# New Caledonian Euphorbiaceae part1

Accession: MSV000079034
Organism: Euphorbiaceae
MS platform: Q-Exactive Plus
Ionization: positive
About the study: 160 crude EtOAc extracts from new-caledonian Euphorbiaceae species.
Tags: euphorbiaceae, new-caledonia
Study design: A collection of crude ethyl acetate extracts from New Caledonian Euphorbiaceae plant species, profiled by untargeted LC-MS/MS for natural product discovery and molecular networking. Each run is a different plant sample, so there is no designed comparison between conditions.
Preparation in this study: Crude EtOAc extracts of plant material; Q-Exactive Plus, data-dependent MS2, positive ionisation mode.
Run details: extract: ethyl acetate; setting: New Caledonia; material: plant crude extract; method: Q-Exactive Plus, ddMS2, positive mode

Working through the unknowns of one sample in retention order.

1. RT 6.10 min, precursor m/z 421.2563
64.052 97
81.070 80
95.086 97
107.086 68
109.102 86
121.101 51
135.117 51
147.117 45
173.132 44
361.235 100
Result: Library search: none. No confident formula. Low-mass fragments fit 173.132 C13H17+, 109.102 C8H13+, 107.086 C8H11+, 95.086 C7H11+, 81.070 C6H9+.

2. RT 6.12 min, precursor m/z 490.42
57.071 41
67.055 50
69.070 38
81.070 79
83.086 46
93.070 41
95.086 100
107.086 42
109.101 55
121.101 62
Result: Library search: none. No confident formula. Low-mass fragments fit 109.101 C8H13+, 107.086 C8H11+, 95.086 C7H11+, 93.070 C7H9+, 83.086 C6H11+, 81.070 C6H9+, 69.070 C5H9+, 67.055 C5H7+, 57.071 C4H9+.

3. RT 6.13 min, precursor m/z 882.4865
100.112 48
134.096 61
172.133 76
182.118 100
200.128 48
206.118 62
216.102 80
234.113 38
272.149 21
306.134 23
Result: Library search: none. No confident formula. Low-mass fragments fit 134.096 C9H12N+, 100.112 C6H14N+.
